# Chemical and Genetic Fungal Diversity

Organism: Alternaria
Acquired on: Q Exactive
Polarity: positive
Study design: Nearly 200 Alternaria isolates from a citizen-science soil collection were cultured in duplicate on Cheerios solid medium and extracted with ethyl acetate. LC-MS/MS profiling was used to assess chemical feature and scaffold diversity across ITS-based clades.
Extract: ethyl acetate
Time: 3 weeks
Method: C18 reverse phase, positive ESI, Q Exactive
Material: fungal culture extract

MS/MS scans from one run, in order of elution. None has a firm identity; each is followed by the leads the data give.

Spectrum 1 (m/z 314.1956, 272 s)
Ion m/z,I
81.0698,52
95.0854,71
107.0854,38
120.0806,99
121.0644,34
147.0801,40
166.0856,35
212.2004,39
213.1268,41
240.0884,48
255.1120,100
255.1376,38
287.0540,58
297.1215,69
Best ion formula, uncertain: C16H28NO5+.
Peaks:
- 213.1268: C15H17O+
- 212.2004: C13H26NO+
- 166.0856: C9H12NO2+
- 147.0801: C10H11O+
- 121.0644: C8H9O+
- 107.0854: C8H11+
- 95.0854: C7H11+
- 81.0698: C6H9+

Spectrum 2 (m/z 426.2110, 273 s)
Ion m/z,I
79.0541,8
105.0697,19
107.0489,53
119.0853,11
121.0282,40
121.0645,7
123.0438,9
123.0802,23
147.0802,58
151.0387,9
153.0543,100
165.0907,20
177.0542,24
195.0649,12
Best ion formula, uncertain: C21H32NO8+.
Peaks:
- 195.0649: C10H11O4+
- 177.0542: C10H9O3+
- 165.0907: C10H13O2+
- 153.0543: C8H9O3+
- 151.0387: C8H7O3+
- 147.0802: C10H11O+
- 123.0802: C8H11O+
- 123.0438: C7H7O2+
- 121.0645: C8H9O+
- 121.0282: C7H5O2+
- 119.0853: C9H11+
- 107.0489: C7H7O+
- 105.0697: C8H9+
- 79.0541: C6H7+

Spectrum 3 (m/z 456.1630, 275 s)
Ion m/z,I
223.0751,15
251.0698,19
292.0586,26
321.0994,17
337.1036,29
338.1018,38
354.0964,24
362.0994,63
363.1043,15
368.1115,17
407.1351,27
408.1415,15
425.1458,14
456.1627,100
Unknown.

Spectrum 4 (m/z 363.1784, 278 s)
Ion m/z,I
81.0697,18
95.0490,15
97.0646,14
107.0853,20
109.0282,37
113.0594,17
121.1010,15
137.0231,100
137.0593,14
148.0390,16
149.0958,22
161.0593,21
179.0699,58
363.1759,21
Likely formula C20H26O6 ([M+H]+, ion C20H27O6+).
Peaks:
- 363.1759: C20H27O6+ precursor
- 179.0699: C10H11O3+
- 161.0593: C10H9O2+
- 149.0958: C10H13O+
- 137.0593: C8H9O2+
- 137.0231: C7H5O3+
- 113.0594: C6H9O2+
- 109.0282: C6H5O2+
- 107.0853: C8H11+
- 97.0646: C6H9O+
- 95.0490: C6H7O+
- 81.0697: C6H9+

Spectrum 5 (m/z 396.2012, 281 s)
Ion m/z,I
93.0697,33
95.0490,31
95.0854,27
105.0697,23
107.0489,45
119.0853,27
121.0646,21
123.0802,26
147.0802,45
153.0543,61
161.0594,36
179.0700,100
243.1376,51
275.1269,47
Best ion formula, uncertain: C20H30NO7+.
Peaks:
- 275.1269: C16H19O4+
- 243.1376: C16H19O2+
- 179.0700: C10H11O3+
- 161.0594: C10H9O2+
- 153.0543: C8H9O3+
- 147.0802: C10H11O+
- 123.0802: C8H11O+
- 121.0646: C8H9O+
- 119.0853: C9H11+
- 107.0489: C7H7O+
- 105.0697: C8H9+
- 95.0854: C7H11+
- 95.0490: C6H7O+
- 93.0697: C7H9+

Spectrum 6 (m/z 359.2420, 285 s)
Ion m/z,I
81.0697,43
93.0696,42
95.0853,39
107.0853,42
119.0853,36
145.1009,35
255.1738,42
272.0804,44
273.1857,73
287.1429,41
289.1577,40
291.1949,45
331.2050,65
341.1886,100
Best ion formula, uncertain: C19H35O6+. This ion alone may not settle the call.
Peaks:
- 291.1949: C18H27O3+ (loss of CH8O3)
- 255.1738: C18H23O+
- 145.1009: C11H13+
- 119.0853: C9H11+
- 107.0853: C8H11+
- 95.0853: C7H11+
- 93.0696: C7H9+
- 81.0697: C6H9+

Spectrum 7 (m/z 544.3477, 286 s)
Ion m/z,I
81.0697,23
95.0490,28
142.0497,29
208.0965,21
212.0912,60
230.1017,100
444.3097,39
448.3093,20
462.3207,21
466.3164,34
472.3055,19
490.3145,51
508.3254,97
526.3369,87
Losses from the precursor: H2O to 526.3369. Tentative formulas, best first: C28H50NO9+ (score 0.68, explains 85%). Top candidate: [M+H]+ of C28H49NO9. Under C28H50NO9+: main product ions: 526.3369 C28H48NO8+, 508.3254 C28H46NO7+, 490.3145 C28H44NO6+, 472.3055 C28H42NO5+, 466.3164 C26H44NO6+, 462.3207 C27H44NO5+, 444.3097 C27H42NO4+, 230.1017 C10H16NO5+, 212.0912 C10H14NO4+, 208.0965 C11H14NO3+, 142.0497 C6H8NO3+, 95.0490 C6H7O+, 81.0697 C6H9+.

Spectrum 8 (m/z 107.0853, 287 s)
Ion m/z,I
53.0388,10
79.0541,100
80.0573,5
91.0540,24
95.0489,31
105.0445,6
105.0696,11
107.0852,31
Best ion formula, uncertain: C8H11+.
Peaks:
- 107.0852: C8H11+ precursor
- 91.0540: C7H7+ (loss of CH4)
- 79.0541: C6H7+ (loss of C2H4)
- 53.0388: C4H5+ (loss of C4H6)
